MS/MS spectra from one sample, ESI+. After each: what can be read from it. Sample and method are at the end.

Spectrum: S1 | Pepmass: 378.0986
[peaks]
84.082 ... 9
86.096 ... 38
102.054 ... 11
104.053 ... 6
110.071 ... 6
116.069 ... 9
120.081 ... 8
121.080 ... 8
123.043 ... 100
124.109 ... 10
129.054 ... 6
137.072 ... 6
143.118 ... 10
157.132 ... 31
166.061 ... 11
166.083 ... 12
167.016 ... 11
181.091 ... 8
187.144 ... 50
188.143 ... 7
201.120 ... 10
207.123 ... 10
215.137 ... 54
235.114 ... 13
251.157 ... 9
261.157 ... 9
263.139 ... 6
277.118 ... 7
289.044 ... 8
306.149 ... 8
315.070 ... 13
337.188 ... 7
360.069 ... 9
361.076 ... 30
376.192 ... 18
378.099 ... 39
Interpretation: By mass alone: 143.118 C7H15N2O+, 116.069 C5H10NO2+, 102.054 C4H8NO2+, 86.096 C5H12N+. Commonly read as 86.096 (leucine or isoleucine immonium), though other structures fit. Eluted at 2.7 min.

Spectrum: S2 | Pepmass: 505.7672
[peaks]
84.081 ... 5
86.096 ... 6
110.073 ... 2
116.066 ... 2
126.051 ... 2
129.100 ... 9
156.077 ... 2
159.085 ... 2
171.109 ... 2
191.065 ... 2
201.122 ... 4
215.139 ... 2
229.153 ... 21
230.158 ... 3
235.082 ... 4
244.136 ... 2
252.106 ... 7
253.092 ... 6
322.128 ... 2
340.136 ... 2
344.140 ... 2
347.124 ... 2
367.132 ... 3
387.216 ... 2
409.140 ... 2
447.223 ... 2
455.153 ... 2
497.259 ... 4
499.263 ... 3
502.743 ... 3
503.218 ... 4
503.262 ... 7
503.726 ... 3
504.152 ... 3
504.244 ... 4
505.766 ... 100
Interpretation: By mass alone: 86.096 C5H12N+, 84.081 C5H10N+. Commonly read as 86.096 (leucine or isoleucine immonium), 84.081 (lysine or pipecolate immonium), though other structures fit. Eluted at 2.2 min.

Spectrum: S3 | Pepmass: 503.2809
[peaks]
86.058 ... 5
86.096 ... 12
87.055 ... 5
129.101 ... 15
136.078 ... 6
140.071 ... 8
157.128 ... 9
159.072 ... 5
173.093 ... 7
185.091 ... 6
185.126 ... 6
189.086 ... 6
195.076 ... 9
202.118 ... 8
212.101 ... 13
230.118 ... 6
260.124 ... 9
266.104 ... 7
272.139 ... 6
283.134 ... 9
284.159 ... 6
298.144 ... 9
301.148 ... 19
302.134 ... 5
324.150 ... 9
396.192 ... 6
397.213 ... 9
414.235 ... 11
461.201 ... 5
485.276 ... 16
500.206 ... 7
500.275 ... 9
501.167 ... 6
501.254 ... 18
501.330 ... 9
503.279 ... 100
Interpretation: By mass alone: 87.055 C3H7N2O+, 86.096 C5H12N+, 86.058 C4H8NO+. Commonly read as 86.096 (leucine or isoleucine immonium), though other structures fit. Eluted at 2.0 min.

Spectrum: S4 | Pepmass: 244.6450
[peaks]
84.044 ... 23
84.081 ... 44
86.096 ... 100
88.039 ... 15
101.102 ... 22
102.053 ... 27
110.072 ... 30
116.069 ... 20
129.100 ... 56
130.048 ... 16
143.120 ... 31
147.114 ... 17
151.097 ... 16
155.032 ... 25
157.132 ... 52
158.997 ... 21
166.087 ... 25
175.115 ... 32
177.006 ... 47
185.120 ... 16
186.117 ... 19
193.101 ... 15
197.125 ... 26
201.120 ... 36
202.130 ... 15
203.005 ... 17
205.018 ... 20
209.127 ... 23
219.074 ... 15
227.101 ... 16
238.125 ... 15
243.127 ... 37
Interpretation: Not annotated. Eluted at 1.6 min.

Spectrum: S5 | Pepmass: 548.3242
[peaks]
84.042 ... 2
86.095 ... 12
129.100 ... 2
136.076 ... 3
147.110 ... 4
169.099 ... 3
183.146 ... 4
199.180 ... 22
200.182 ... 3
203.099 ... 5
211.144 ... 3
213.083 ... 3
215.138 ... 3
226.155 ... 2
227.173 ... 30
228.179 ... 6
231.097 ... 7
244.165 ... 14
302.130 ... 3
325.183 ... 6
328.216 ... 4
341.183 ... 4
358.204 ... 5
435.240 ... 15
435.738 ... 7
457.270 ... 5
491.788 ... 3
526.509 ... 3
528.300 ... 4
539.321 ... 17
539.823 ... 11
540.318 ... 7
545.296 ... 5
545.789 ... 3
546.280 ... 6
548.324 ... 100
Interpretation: By mass alone: 147.110 C6H15N2O2+, 86.095 C5H12N+. Commonly read as 86.095 (leucine or isoleucine immonium), though other structures fit. Eluted at 2.7 min.

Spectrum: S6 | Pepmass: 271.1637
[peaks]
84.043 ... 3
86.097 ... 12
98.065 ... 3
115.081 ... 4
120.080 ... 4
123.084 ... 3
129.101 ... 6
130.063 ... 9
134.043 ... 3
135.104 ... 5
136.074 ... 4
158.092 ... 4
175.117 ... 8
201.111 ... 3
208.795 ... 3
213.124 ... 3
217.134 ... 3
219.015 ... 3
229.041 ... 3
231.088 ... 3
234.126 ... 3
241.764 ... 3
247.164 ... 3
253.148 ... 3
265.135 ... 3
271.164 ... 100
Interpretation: Tentative composition C13H23N2O4+. Another ion of the same compound would help confirm this. Confidence 0.80. Eluted at 2.2 min.
Peak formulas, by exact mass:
84.043 = C4H6NO+ (C9H17NO3 lost)
86.097 = C5H12N+ (C8H11NO4 lost)
120.080 = C8H10N+ (C5H13NO4 lost)
129.101 = C6H13N2O+ (C7H10O3 lost)
130.063 = C9H8N+ (C4H15NO4 lost)
134.043 = C4H8NO4+ (C9H15N lost)
136.074 = C8H10NO+ (C5H13NO3 lost)
201.111 = C10H17O4+ (C3H6N2 lost)
213.124 = C10H17N2O3+ (C3H6O lost)
217.134 = C13H17N2O+ (3 H2O lost)
271.164 = C13H23N2O4+ (precursor)

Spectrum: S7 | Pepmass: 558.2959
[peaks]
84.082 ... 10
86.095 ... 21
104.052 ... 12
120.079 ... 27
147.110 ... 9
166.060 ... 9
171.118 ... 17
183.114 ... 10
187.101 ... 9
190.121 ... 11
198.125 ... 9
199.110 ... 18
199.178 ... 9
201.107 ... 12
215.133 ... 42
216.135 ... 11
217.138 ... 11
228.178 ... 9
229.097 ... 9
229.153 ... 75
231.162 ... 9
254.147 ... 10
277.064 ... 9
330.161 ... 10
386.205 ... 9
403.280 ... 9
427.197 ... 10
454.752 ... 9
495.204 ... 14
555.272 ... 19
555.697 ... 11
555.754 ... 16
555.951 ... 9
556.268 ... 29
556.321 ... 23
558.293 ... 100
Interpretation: By mass alone: 86.095 C5H12N+, 84.082 C5H10N+. Commonly read as 86.095 (leucine or isoleucine immonium), though other structures fit. Eluted at 2.8 min.

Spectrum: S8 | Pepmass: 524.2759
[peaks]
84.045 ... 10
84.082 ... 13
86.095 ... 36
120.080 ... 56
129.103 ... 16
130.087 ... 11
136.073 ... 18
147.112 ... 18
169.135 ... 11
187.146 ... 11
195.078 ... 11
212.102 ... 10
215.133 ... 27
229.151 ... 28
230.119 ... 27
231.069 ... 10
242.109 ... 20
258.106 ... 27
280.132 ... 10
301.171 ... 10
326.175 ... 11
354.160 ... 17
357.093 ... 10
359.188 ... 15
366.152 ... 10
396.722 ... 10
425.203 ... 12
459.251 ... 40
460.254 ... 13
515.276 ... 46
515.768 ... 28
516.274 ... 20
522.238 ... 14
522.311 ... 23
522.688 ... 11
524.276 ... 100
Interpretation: By mass alone: 86.095 C5H12N+, 84.045 C4H6NO+. Commonly read as 86.095 (leucine or isoleucine immonium), 84.045 (glutamate or glutamine fragment), though other structures fit. Eluted at 2.6 min.

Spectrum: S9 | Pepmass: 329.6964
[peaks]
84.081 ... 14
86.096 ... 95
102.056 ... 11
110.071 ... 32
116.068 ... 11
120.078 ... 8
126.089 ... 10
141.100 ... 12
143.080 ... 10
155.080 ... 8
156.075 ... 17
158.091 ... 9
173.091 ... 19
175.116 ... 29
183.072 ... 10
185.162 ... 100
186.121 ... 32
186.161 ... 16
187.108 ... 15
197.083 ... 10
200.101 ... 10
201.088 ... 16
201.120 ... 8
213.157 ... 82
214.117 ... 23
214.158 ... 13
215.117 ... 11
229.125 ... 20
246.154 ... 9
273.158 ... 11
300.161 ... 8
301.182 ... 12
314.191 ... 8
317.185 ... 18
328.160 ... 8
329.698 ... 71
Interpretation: By mass alone: 116.068 C5H10NO2+, 102.056 C4H8NO2+, 86.096 C5H12N+, 84.081 C5H10N+. Commonly read as 86.096 (leucine or isoleucine immonium), though other structures fit. Eluted at 1.9 min.

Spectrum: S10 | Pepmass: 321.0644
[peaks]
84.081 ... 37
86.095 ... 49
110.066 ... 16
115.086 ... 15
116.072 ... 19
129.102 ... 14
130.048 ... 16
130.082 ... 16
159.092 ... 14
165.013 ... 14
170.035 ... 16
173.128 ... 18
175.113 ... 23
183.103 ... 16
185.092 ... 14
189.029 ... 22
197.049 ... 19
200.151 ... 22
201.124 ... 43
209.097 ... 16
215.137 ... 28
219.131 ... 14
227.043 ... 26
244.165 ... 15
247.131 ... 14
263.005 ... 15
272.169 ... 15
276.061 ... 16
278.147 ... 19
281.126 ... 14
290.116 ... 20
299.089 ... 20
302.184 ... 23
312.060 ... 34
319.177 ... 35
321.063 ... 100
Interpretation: By mass alone: 115.086 C5H11N2O+, 86.095 C5H12N+, 84.081 C5H10N+. Commonly read as 86.095 (leucine or isoleucine immonium), 84.081 (lysine or pipecolate immonium), though other structures fit. Eluted at 1.6 min.

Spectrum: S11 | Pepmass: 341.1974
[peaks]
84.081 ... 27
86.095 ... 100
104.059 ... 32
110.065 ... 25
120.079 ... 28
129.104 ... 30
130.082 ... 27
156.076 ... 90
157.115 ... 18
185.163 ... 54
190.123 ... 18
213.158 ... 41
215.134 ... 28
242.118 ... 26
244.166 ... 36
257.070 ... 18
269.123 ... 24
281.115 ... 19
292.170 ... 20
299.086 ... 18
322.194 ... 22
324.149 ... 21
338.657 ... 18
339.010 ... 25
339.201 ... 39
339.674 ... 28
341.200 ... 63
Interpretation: By mass alone: 86.095 C5H12N+, 84.081 C5H10N+. Commonly read as 86.095 (leucine or isoleucine immonium), 84.081 (lysine or pipecolate immonium), though other structures fit. Eluted at 2.3 min.

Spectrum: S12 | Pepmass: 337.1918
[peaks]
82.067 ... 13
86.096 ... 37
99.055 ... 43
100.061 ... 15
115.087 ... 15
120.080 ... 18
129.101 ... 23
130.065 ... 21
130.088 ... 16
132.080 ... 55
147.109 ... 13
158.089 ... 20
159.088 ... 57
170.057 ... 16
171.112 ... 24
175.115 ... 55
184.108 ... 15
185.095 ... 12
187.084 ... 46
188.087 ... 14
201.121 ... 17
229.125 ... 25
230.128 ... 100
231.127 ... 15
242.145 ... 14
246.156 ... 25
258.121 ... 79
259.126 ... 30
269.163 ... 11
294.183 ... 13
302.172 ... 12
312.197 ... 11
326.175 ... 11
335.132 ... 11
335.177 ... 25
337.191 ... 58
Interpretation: By mass alone: 115.087 C5H11N2O+, 86.096 C5H12N+. Commonly read as 86.096 (leucine or isoleucine immonium), though other structures fit. Eluted at 2.2 min.

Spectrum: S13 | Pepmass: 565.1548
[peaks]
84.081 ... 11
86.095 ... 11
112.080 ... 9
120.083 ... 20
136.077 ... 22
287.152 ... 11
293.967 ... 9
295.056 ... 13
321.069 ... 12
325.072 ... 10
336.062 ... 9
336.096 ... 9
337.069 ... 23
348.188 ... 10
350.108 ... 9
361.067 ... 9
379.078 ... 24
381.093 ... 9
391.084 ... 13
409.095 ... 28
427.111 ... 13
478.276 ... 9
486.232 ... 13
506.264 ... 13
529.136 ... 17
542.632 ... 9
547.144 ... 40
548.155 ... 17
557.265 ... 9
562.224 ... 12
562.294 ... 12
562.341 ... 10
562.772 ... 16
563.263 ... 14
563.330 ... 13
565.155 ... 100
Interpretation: Neutral losses: H2O to 547.144, 2 H2O to 529.136. By mass alone: 86.095 C5H12N+, 84.081 C5H10N+. Commonly read as 86.095 (leucine or isoleucine immonium), 84.081 (lysine or pipecolate immonium), though other structures fit. Eluted at 2.6 min.

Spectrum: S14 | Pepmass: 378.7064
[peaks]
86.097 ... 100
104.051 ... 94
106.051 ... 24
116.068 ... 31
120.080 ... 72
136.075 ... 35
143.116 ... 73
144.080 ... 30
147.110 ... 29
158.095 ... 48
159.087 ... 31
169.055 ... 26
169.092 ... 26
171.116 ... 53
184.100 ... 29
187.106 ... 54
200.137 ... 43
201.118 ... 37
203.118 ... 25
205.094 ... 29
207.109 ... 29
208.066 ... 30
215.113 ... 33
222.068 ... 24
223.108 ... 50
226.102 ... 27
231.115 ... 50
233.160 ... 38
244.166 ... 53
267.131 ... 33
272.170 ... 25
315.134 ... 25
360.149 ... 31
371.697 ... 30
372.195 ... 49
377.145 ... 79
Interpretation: By mass alone: 147.110 C6H15N2O2+, 116.068 C5H10NO2+, 86.097 C5H12N+. Commonly read as 86.097 (leucine or isoleucine immonium), though other structures fit. Eluted at 2.3 min.

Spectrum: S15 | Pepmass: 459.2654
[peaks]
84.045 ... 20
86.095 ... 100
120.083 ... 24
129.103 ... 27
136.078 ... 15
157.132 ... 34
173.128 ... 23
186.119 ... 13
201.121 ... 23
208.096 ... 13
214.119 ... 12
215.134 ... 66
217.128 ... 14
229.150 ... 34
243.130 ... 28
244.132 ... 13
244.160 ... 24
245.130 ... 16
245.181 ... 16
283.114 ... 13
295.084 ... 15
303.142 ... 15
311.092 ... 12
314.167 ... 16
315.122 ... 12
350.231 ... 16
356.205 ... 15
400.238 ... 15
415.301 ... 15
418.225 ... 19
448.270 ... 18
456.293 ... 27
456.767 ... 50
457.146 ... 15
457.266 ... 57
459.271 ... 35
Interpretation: Likely formula C21H38N4O5S ([M+H]+, ion C21H39N4O5S+). This scan alone may not settle the call. Confidence 0.77. Eluted at 2.9 min.
Peak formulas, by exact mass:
84.045 = C4H6NO+
86.095 = C5H12N+
120.083 = C5H14NS+
129.103 = C6H13N2O+
136.078 = C5H14NOS+
157.132 = C8H17N2O+
173.128 = C8H17N2O2+
201.121 = C9H17N2O3+
208.096 = C11H14NO3+
217.128 = C8H17N4O3+
243.130 = C11H19N2O4+
283.114 = C18H19OS+ (C3H20N4O4 lost)
303.142 = C18H23O2S+ (C3H16N4O3 lost)
315.122 = C15H23O5S+ (C6H16N4 lost)

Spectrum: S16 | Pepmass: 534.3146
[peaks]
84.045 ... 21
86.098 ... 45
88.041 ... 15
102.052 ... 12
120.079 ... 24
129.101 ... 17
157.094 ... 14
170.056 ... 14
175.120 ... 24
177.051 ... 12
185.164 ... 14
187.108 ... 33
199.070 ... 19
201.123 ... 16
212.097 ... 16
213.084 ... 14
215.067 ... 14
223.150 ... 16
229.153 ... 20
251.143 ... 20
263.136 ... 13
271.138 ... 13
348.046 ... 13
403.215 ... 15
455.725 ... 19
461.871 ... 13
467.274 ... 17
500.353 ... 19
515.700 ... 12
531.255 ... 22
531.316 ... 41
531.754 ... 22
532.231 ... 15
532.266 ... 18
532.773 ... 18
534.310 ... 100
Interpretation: By mass alone: 102.052 C4H8NO2+, 84.045 C4H6NO+. Commonly read as 84.045 (glutamate or glutamine fragment), though other structures fit. Eluted at 2.8 min.

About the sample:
Organism: Mus musculus
MS platform: maXis
Sample: time: 6 months; strain: C57Bl/6; material: feces; extract: ethanol-water (9:1); method: reverse phase C18, ESI positive, maXis Impact HD; genotype: wild type; treatment: normal chow diet; antibiotics: none
Title: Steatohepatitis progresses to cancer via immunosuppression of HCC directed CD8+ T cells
